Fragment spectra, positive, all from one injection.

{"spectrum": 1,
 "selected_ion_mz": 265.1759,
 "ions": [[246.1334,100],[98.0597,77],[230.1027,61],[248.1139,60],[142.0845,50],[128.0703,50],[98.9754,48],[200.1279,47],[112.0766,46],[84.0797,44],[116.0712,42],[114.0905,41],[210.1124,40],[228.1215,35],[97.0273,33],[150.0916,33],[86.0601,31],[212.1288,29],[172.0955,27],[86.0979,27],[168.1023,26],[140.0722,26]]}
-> Tentative composition C11H25N2O5+. This scan alone may not settle the call. RT 0.3 min.

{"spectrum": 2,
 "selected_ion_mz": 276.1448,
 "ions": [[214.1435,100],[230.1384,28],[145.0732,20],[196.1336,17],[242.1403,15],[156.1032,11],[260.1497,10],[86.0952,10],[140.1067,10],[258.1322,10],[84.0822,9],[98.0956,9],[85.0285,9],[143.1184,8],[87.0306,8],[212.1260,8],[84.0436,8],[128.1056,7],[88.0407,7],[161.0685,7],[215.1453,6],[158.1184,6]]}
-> Tentative composition C12H22NO6+. RT 0.4 min.
Structure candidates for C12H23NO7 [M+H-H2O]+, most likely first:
0.18 CC(C)CC(NC(C=O)C(O)C(O)C(O)CO)C(=O)O
0.82 other
Annotated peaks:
84.0436 C4H6NO+
85.0285 C4H5O2+
98.0956 C6H12N+
140.1067 C8H14NO+
196.1336 C11H18NO2+ (CH4O4 lost)
214.1435 C11H20NO3+ (CH2O3 lost)
230.1384 C11H20NO4+ (CH2O2 lost)
258.1322 C12H20NO5+ (H2O lost)

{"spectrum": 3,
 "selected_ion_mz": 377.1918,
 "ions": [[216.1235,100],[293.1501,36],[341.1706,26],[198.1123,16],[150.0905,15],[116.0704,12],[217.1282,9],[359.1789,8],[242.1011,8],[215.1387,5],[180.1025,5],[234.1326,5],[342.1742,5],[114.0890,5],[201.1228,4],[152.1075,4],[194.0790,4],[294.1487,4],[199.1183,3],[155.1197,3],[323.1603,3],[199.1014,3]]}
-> Likely formula C16H28N2O8 ([M+H]+, ion C16H29N2O8+). RT 0.6 min.

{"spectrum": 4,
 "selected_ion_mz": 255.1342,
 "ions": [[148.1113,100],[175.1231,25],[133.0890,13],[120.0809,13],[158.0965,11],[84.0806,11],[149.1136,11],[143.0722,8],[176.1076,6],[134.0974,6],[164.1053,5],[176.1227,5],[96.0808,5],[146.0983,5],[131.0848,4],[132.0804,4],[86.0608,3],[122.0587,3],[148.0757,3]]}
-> Likely formula C12H18N2O4 ([M+H]+, ion C12H19N2O4+). RT 0.7 min.
Structure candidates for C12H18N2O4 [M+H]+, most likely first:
0.30 pyrraline, NC(CCCCn1c(C=O)ccc1CO)C(=O)O
0.70 other
Annotated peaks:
84.0806 C5H10N+
96.0808 C6H10N+
120.0809 C8H10N+
131.0848 C10H11+
132.0804 C9H10N+
133.0890 C9H11N+•
148.1113 C10H14N+
158.0965 C11H12N+ (CH7NO4 lost)
175.1231 C11H15N2+ (CH4O4 lost)

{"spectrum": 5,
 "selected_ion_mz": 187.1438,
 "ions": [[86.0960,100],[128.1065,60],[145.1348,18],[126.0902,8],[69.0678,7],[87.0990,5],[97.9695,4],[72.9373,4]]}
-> [M+H]+ of C9H18N2O2; best candidate, uncertain: N-(5-acetamidopentyl)acetamide, CC(=O)NCCCCCNC(C)=O. Likely class: Carboxylic acids and derivatives. RT 0.7 min.
Structure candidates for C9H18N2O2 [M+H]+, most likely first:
0.52 N-(5-acetamidopentyl)acetamide, CC(=O)NCCCCCNC(C)=O
0.48 other
Annotated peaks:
86.0960 C5H12N+
126.0902 C7H12NO+ (C2H7NO lost)
128.1065 C7H14NO+ (C2H5NO lost)

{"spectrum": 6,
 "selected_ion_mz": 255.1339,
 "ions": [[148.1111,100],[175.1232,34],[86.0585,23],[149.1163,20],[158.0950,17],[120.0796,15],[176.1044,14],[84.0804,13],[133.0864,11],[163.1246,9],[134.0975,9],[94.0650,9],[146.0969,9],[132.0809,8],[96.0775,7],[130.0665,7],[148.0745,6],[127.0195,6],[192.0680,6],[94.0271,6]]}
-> Tentatively pyrraline, NC(CCCCn1c(C=O)ccc1CO)C(=O)O or a related isomer (C12H18N2O4, [M+H]+). This scan alone may not settle the call. RT 0.8 min.
Structure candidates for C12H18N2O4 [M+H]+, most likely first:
0.28 pyrraline, NC(CCCCn1c(C=O)ccc1CO)C(=O)O
0.72 other
Annotated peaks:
84.0804 C5H10N+
94.0650 C6H8N+
120.0796 C8H10N+
132.0809 C9H10N+
133.0864 C6H13O3+
146.0969 C10H12N+
148.0745 C9H10NO+
148.1111 C10H14N+
158.0950 C11H12N+ (CH7NO4 lost)
175.1232 C11H15N2+ (CH4O4 lost)

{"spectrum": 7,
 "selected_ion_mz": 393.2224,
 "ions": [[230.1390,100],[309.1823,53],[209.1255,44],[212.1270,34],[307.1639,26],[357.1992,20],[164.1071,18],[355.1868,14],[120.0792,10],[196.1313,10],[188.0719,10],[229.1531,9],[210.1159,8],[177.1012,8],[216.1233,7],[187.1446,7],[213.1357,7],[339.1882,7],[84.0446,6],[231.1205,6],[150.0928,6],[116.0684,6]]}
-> Tentative composition C17H33N2O8+. RT 0.9 min.
Annotated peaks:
84.0446 C4H6NO+
164.1071 C10H14NO+
177.1012 C10H13N2O+
212.1270 C11H18NO3+
216.1233 C10H18NO4+
229.1531 C11H21N2O3+
230.1390 C11H20NO4+
307.1639 C16H23N2O4+ (CH10O4 lost)

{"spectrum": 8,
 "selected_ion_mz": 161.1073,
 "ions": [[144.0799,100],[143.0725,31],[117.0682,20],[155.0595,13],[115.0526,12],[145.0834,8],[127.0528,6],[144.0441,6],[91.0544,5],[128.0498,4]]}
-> Likely Tryptamine, NCCc1c[nH]c2ccccc12 (C10H12N2, [M+H]+). Likely class: Indoles and derivatives. RT 1.1 min.
Structure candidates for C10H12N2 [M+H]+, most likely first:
0.83 Tryptamine, NCCc1c[nH]c2ccccc12
0.17 other
Annotated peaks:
91.0544 C7H7+ (C3H6N2 lost)
143.0725 C10H9N+•
144.0799 C10H10N+ (NH3 lost)

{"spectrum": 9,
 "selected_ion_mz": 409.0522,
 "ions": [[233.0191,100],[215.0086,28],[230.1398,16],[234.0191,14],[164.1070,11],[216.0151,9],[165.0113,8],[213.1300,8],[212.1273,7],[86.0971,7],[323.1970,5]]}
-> Mass differences fit C6H8O6 to 233.0191. Tentative formulas, best first: C11H20N2NaO9P2+, score 0.55. Top candidate: [M+Na]+ of C11H20N2O9P2. Under C11H20N2NaO9P2+: peaks explained: 216.0151 C2H13NNaO5P2+, 212.1273 C11H18NO3+, 164.1070 C10H14NO+, 86.0971 C5H12N+. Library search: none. RT 1.7 min.

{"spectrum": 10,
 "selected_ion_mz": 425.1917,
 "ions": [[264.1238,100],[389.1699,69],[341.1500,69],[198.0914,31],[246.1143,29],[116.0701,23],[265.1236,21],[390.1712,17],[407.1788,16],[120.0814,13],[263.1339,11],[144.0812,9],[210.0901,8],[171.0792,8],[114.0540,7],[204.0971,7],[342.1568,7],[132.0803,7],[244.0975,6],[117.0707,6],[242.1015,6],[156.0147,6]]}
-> Likely formula C20H28N2O8 ([M+H]+, ion C20H29N2O8+). Likely class: Carboxylic acids and derivatives. RT 2.5 min.
Structure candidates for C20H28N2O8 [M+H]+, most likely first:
0.19 O=C(CNC(Cc1ccccc1)C(=O)N1CCCC1C(=O)O)C(O)C(O)C(O)CO (in silico)
0.04 O=C(O)C1CCCN1C(=O)C(Cc1ccccc1)NCC1(O)OC(CO)C(O)C1O (in silico)
0.77 other
Annotated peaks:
114.0540 C5H8NO2+
116.0701 C5H10NO2+
120.0814 C8H10N+
132.0803 C9H10N+
144.0812 C10H10N+
171.0792 C12H11O+
198.0914 C13H12NO+
210.0901 C14H12NO+
242.1015 C11H16NO5+
246.1143 C17H14N2+•
341.1500 C19H21N2O4+ (CH8O4 lost)
389.1699 C20H25N2O6+ (2 H2O lost)
407.1788 C20H27N2O7+ (H2O lost)

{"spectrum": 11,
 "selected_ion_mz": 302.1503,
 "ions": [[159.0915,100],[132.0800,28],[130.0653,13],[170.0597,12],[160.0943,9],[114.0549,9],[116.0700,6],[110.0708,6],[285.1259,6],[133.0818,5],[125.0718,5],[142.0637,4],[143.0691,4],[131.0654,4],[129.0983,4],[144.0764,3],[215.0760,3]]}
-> [M+H]+ of C16H19N3O3; probably trp-pro, NC(Cc1c[nH]c2ccccc12)C(=O)N1CCCC1C(=O)O or a near isomer. Likely class: Carboxylic acids and derivatives. RT 2.7 min.
Structure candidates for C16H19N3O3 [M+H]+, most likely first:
0.84 trp-pro, NC(Cc1c[nH]c2ccccc12)C(=O)N1CCCC1C(=O)O
0.16 other
Annotated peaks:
110.0708 C5H8N3+
114.0549 C5H8NO2+
116.0700 C5H10NO2+
130.0653 C9H8N+
132.0800 C9H10N+
143.0691 C7H11O3+
159.0915 C10H11N2+
170.0597 C11H8NO+

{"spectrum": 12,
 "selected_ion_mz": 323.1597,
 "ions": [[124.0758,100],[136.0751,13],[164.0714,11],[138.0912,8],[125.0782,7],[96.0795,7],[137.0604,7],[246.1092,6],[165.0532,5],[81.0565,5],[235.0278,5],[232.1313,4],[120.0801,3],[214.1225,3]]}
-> Tentative composition C16H23N2O5+. This ion alone may not settle the call. RT 2.8 min.
Annotated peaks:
124.0758 C7H10NO+
136.0751 C8H10NO+
138.0912 C8H12NO+
165.0532 C9H9O3+

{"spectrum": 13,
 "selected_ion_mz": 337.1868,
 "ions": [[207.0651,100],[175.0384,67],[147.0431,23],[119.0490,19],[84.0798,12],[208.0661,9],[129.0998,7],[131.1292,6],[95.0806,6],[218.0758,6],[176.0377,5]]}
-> [M+H]+ of C16H24N4O4; best candidate, uncertain: Sinapoylagmatine, COc1cc(C=CC(=O)NCCCCN=C(N)N)cc(OC)c1O. Likely class: Cinnamic acids and derivatives. RT 2.8 min.
Structure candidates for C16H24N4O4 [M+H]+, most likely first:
0.65 Sinapoylagmatine, COc1cc(C=CC(=O)NCCCCN=C(N)N)cc(OC)c1O
0.35 other
Annotated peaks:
84.0798 C5H10N+
119.0490 C8H7O+
131.1292 C5H15N4+
147.0431 C9H7O2+
175.0384 C10H7O3+
207.0651 C11H11O4+

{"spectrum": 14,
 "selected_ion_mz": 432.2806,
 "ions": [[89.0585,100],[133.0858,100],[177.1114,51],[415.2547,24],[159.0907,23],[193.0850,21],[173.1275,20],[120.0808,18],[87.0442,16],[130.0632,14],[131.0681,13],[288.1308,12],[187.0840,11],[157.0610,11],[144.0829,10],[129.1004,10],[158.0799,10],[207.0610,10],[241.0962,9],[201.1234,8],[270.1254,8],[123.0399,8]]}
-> Tentative composition C18H42NO10+. This scan alone may not settle the call. RT 3.0 min.
Annotated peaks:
87.0442 C4H7O2+
89.0585 C4H9O2+
120.0808 C8H10N+
133.0858 C6H13O3+
158.0799 C7H12NO3+
177.1114 C8H17O4+
193.0850 C11H13O3+

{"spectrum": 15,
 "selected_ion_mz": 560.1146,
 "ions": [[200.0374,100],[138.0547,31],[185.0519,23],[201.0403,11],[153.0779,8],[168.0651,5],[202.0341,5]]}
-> Tentative composition C22H24F2N3O10S+. RT 3.0 min.
Annotated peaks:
185.0519 C8H7F2N2O+

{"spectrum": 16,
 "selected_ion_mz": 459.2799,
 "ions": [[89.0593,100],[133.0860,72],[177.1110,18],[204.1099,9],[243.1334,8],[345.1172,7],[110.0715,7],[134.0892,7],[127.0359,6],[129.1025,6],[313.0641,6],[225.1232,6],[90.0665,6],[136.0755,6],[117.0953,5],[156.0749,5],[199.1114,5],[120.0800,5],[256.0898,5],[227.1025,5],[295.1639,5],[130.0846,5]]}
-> Tentative composition C20H43O11+. This ion alone may not settle the call. RT 3.1 min.
Annotated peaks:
89.0593 C4H9O2+
133.0860 C6H13O3+
177.1110 C8H17O4+
199.1114 C14H15O+

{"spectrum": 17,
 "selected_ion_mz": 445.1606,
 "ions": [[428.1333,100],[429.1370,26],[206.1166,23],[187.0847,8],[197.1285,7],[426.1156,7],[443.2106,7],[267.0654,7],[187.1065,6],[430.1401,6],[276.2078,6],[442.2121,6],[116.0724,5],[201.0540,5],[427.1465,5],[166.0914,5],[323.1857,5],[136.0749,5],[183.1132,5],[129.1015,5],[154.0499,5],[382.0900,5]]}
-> Tentative composition C22H25N2O8+. RT 3.1 min.
Annotated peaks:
129.1015 C6H13N2O+
136.0749 C8H10NO+
154.0499 C7H8NO3+
183.1132 C9H15N2O2+
187.1065 C8H15N2O3+
197.1285 C10H17N2O2+
201.0540 C12H9O3+
206.1166 C12H16NO2+
267.0654 C16H11O4+
382.0900 C20H16NO7+ (C2H9NO lost)
428.1333 C22H22NO8+ (NH3 lost)

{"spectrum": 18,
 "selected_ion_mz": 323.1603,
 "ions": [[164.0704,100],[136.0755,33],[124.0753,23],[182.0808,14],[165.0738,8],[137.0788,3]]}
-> Tentative composition C16H23N2O5+. RT 3.1 min.
Annotated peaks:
124.0753 C7H10NO+
136.0755 C8H10NO+
164.0704 C9H10NO2+
182.0808 C9H12NO3+

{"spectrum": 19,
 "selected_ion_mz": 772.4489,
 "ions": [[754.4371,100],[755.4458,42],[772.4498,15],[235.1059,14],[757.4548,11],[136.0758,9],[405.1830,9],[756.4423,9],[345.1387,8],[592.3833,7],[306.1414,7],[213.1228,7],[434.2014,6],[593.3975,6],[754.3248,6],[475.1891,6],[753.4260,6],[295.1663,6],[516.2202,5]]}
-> Likely formula C39H65NO14 ([M+H]+, ion C39H66NO14+). RT 3.2 min.
Annotated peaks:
136.0758 C8H10NO+
345.1387 C12H25O11+
405.1830 C29H25O2+
434.2014 C19H32NO10+
592.3833 C33H54NO8+
754.4371 C39H64NO13+ (H2O lost)
755.4458 C39H65NO13+•
772.4498 precursor

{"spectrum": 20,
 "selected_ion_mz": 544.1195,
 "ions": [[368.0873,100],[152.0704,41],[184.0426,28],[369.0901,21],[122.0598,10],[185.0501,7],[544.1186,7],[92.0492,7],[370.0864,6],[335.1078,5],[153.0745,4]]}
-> Mass differences fit C6H8O6 to 368.0873. Small ions: 152.0704 C8H10NO2+, 122.0598 C7H8NO+, 92.0492 C6H6N+. Tentative formulas, best first: C25H26N3O7S2+, score 0.10. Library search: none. RT 3.2 min.

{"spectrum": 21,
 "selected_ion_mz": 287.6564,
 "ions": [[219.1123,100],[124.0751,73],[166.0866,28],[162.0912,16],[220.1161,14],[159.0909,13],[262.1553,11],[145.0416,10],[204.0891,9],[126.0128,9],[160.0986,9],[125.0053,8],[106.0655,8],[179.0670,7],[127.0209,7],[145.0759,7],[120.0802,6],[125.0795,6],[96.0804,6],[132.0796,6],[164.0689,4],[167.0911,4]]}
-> No confident formula. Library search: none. RT 3.2 min.

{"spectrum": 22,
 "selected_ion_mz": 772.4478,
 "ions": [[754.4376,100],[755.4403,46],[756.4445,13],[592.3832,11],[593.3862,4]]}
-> Likely formula C39H65NO14 ([M+H]+, ion C39H66NO14+). RT 3.3 min.
Annotated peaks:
592.3832 C33H54NO8+
754.4376 C39H64NO13+ (H2O lost)

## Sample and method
Organism: Homo sapiens
MS platform: maXis
Preparation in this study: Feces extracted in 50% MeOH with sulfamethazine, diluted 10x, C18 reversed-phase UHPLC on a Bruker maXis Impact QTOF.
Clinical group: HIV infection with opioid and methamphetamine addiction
Treatment: with buffer
Method: C18 RP-UHPLC, Bruker maXis Impact
Extract: 50% methanol
Material: feces
Dataset: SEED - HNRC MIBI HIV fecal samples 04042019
Keywords: CMI, SEED, HIV, fecal, Human
